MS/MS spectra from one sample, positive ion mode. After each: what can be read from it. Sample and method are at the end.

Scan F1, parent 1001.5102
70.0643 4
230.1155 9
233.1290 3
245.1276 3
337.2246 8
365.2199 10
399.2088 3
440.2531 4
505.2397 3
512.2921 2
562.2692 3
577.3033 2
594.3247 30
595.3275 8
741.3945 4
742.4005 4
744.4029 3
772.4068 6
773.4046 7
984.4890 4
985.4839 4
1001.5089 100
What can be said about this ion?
Tentatively CCC(C)C(NC(=O)C1CCCN1C(=O)CNC(=O)C1CCCN1C(=O)C(Cc1ccccc1)NC(=O)C1CCCN1C(=O)C(N)Cc1ccc(O)cc1)C(=O)N1CCCC1C(=O)NC(CC(N)=O)C(=O)O or a related isomer (C50H68N10O12, [M+H]+). Class: Carboxylic acids and derivatives. Confidence 0.51. tR 210 s.
Possible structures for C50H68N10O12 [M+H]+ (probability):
  CCC(C)C(NC(=O)C1CCCN1C(=O)CNC(=O)C1CCCN1C(=O)C(Cc1ccccc1)NC(=O)C1CCCN1C(=O)C(N)Cc1ccc(O)cc1)C(=O)N1CCCC1C(=O)NC(CC(N)=O)C(=O)O 38%
  none of these 62%
Assigned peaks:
  70.0643 C4H8N+
  230.1155 C12H14N4O+•
  245.1276 C14H17N2O2+
  1001.5089 C50H69N10O12+ (precursor)

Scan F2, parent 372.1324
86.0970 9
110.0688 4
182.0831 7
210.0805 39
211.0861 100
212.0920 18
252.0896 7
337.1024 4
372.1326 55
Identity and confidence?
Tentatively O=C(Nc1cccc(C(F)(F)F)c1)c1ccccc1NCc1ccncc1 (C20H16F3N3O, [M+H]+). This scan alone may not settle the call. Confidence 0.61. tR 210 s.
Possible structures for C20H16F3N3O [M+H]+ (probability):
  O=C(Nc1cccc(C(F)(F)F)c1)c1ccccc1NCc1ccncc1 61%
  none of these 39%
Assigned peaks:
  86.0970 C5H12N+
  211.0861 C13H11N2O+
  372.1326 C20H17F3N3O+ (precursor)

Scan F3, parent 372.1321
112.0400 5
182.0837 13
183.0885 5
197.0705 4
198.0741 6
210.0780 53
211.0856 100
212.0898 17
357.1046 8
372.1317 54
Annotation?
Tentatively O=C(Nc1cccc(C(F)(F)F)c1)c1ccccc1NCc1ccncc1 (C20H16F3N3O, [M+H]+). This scan alone may not settle the call. Confidence 0.61. tR 212 s.
Possible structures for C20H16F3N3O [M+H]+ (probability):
  O=C(Nc1cccc(C(F)(F)F)c1)c1ccccc1NCc1ccncc1 61%
  none of these 39%
Assigned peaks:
  197.0705 C12H9N2O+
  210.0780 C13H10N2O+•
  211.0856 C13H11N2O+
  372.1317 C20H17F3N3O+ (precursor)

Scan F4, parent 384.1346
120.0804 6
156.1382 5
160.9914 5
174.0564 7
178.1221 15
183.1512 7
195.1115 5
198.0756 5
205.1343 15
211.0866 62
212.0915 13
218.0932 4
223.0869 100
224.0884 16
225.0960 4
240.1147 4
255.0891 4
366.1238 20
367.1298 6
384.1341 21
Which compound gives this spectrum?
Ion formula probably C23H18N3O3+. This scan alone may not settle the call. Confidence 0.74. tR 212 s.
Assigned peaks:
  120.0804 C8H10N+
  211.0866 C13H11N2O+
  223.0869 C14H11N2O+
  366.1238 C23H16N3O2+
  384.1341 C23H18N3O3+ (precursor)

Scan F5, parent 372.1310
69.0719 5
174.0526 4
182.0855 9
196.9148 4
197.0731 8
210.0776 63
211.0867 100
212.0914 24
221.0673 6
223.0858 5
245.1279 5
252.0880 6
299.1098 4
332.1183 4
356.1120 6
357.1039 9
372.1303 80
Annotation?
Tentatively O=C(Nc1cccc(C(F)(F)F)c1)c1ccccc1NCc1ccncc1 (C20H16F3N3O, [M+H]+). This scan alone may not settle the call. Confidence 0.61. tR 214 s.
Possible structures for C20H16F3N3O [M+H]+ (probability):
  O=C(Nc1cccc(C(F)(F)F)c1)c1ccccc1NCc1ccncc1 61%
  none of these 39%
Assigned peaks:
  174.0526 C8H7F3N+
  210.0776 C13H10N2O+•
  211.0867 C13H11N2O+
  223.0858 C14H11N2O+
  372.1303 C20H17F3N3O+ (precursor)

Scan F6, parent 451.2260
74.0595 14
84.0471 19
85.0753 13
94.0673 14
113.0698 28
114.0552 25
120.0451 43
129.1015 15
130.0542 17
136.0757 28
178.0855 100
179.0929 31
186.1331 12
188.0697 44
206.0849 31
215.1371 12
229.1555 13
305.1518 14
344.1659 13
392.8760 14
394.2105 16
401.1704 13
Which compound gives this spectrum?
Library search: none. No confident formula. By mass alone: 136.0757 C8H10NO+, 114.0552 C5H8NO2+, 85.0753 C4H9N2+, 74.0595 C3H8NO+. Commonly read as 136.0757 (tyrosine immonium), though other structures fit. tR 216 s.

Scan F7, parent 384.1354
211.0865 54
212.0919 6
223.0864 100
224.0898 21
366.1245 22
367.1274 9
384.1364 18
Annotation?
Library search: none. Candidate ion formulas, none certain: C18H21F3N3OS+ 0.87. The first would be C18H20F3N3OS as [M+H]+. Under C18H21F3N3OS+: peaks explained: 366.1245 C18H19F3N3S+, 223.0864 C14H11N2O+, 211.0865 C13H11N2O+. Precursor loses H2O to 366.1245. tR 217 s.

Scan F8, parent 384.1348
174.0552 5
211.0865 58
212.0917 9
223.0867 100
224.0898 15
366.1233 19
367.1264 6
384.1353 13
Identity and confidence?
Ion formula probably C23H18N3O3+. This scan alone may not settle the call. Confidence 0.57. tR 220 s.
Assigned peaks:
  174.0552 C10H8NO2+
  211.0865 C13H11N2O+
  223.0867 C14H11N2O+
  366.1233 C23H16N3O2+
  384.1353 C23H18N3O3+ (precursor)

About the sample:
Source: Pseudomonas aeruginosa
MS platform: impact
Run details: medium: LB; time: 72 h; setting: static 24-well plate, 37 C; strain: PAO1
Title: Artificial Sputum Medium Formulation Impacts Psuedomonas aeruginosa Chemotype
Keywords: artificial sputum medium, ASM, Biofilm
Accession: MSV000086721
